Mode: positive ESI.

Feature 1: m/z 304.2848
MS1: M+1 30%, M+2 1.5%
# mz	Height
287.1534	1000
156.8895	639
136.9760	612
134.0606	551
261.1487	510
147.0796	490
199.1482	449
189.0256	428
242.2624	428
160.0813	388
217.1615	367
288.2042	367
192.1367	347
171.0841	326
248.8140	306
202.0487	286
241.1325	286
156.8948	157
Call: Ion formula probably C17H38NO3+. This ion alone may not settle the call. Some main peaks are unassigned, so the spectrum may be mixed. Retention time: 7.6 min. Energy setting: 15.

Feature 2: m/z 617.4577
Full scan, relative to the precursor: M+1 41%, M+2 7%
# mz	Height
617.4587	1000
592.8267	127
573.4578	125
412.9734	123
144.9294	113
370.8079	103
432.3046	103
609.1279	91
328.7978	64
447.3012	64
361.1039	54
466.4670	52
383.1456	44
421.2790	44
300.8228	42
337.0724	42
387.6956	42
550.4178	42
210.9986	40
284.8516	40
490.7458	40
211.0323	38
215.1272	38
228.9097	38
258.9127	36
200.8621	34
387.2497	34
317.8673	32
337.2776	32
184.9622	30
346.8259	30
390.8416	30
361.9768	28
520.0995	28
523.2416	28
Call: Ion formula probably C32H66NaO9+. This ion alone may not settle the call. Retention time: 10.7 min. Energy setting: 15.

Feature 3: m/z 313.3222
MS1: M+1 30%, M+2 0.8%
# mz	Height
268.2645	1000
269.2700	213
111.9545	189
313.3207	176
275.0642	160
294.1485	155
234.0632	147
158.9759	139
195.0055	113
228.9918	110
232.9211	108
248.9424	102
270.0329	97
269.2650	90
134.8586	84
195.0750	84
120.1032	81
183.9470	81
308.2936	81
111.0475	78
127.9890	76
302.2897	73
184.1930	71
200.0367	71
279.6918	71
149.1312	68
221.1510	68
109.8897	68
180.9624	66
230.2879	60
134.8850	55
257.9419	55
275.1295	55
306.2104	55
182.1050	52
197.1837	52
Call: Neutral losses: C2H7N to 268.2645. Retention time: 7.8 min. Energy setting: 15.

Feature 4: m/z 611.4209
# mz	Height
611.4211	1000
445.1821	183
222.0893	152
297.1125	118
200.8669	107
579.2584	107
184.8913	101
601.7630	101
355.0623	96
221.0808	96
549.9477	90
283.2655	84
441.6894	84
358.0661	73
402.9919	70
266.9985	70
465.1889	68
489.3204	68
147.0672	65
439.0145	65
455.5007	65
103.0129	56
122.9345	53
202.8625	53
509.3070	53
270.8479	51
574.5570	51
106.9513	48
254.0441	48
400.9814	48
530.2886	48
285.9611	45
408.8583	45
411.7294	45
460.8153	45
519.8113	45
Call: Reads as multiply charged ion. This ion alone may not settle the call. (p = 0.90) The spectrum may be mixed. Retention time: 11.5 min. Energy setting: 15.

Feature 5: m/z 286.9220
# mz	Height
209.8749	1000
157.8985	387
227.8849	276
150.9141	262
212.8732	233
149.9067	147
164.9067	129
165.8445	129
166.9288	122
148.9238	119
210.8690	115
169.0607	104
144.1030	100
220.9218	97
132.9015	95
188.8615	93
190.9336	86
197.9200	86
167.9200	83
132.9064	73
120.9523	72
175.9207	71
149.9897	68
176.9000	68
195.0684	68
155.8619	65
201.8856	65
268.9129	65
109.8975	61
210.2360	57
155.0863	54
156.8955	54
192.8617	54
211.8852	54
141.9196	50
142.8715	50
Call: Unassigned. The spectrum may be mixed. Retention time: 14.2 min. Energy setting: 15.

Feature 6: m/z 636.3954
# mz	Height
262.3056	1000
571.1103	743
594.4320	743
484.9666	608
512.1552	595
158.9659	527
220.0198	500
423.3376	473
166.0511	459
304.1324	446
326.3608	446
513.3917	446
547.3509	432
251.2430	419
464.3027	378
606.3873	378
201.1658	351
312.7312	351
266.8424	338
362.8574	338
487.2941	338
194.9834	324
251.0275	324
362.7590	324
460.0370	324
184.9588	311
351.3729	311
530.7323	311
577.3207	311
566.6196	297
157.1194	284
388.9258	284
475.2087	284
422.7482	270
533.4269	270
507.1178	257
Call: Neutral losses: CH2O to 606.3873, C3H9N to 577.3207. The spectrum may be mixed. Retention time: 10.4 min. Energy setting: 15.

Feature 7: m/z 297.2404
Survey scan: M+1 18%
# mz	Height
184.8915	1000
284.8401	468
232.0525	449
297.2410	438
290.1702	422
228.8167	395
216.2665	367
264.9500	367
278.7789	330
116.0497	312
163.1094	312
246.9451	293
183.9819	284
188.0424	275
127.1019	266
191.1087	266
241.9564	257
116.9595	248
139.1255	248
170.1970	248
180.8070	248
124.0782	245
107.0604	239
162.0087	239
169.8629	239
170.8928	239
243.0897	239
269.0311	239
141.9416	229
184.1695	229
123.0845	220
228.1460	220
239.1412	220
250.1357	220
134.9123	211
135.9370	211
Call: Unknown. Retention time: 9.3 min. Energy setting: 15.

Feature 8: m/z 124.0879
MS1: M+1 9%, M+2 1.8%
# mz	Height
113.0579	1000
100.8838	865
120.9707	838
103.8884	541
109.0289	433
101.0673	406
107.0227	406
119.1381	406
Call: Ion formula probably C6H10N3+. Possibly formed in the source. Some main peaks are unassigned, so the spectrum may be mixed. Retention time: 13.2 min. Energy setting: 15.

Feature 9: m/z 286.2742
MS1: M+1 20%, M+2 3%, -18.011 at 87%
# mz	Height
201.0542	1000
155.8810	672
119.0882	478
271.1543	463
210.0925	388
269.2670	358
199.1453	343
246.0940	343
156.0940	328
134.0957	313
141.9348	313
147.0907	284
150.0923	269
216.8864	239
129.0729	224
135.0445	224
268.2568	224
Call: Ion formula C17H36NO2+; adduct and structure open. This scan alone may not settle the call. Some main peaks are unassigned, so the spectrum may be mixed. Retention time: 7.7 min. Energy setting: 15.

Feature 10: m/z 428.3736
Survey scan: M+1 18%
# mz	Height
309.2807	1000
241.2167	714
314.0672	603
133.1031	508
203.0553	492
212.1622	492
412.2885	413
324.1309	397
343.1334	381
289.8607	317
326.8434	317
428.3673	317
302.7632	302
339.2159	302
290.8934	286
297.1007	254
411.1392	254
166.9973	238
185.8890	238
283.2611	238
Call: Ion formula probably C25H50NO4+. Some main peaks are unassigned, so the spectrum may be mixed. Retention time: 8.5 min. Energy setting: 15.

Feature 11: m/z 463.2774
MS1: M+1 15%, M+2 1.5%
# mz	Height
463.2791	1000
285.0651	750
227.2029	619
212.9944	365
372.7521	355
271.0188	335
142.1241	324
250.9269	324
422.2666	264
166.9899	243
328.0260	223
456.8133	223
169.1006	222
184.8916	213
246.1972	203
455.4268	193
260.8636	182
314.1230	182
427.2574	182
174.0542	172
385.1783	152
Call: Neutral losses: 2 H2O to 427.2574. Small ions: 142.1241 C8H16NO+. Retention time: 9.0 min. Energy setting: 15.

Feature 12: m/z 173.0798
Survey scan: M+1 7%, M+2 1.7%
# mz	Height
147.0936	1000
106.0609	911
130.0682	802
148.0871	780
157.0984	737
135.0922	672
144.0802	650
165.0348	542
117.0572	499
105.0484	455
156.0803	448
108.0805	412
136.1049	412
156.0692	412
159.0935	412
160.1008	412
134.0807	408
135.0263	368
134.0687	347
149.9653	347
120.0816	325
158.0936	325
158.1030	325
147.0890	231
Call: Unassigned. Retention time: 12.9 min. Energy setting: 15.

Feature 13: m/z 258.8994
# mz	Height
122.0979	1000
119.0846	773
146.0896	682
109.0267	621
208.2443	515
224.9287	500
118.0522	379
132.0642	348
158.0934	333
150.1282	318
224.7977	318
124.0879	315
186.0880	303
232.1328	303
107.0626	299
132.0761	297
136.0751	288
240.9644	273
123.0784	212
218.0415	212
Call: Unknown. Retention time: 11.8 min. Energy setting: 15.

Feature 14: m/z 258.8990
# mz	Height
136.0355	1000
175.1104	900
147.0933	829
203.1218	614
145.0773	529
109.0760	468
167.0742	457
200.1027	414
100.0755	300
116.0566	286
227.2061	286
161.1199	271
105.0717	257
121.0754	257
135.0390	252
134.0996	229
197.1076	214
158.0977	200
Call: No confident match or formula. The spectrum may be mixed. Retention time: 12.6 min. Energy setting: 15.

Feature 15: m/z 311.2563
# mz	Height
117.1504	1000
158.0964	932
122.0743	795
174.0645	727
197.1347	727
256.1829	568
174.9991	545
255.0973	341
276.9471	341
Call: Ion formula probably C19H35O3+. Possibly formed in the source. Some main peaks are unassigned, so the spectrum may be mixed. The spectrum may be mixed. Retention time: 13.1 min. Energy setting: 15.

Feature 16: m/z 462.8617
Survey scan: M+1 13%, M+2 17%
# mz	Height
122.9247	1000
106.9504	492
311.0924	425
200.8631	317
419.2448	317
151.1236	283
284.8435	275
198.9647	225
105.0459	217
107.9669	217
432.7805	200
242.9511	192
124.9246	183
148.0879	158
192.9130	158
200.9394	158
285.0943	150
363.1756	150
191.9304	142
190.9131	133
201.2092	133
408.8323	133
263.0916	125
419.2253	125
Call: Neutral losses: 3 H2O to 408.8323. Small ions: 151.1236 C9H15N2+. Retention time: 13.3 min. Energy setting: 15.

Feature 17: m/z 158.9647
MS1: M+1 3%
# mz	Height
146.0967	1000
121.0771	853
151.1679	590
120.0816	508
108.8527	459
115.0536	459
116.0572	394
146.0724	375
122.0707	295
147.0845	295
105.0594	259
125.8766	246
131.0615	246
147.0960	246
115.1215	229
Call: Unassigned. Retention time: 13.1 min. Energy setting: 15.

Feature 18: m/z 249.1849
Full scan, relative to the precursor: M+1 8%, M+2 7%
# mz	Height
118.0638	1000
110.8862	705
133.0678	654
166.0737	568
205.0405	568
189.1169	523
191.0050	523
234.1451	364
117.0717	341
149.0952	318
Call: Ion formula probably C16H25O2+. This scan alone may not settle the call. Some main peaks are unassigned, so the spectrum may be mixed. Retention time: 10.2 min. Energy setting: 15.

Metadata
MS platform: Waters SYNAPT G2-S
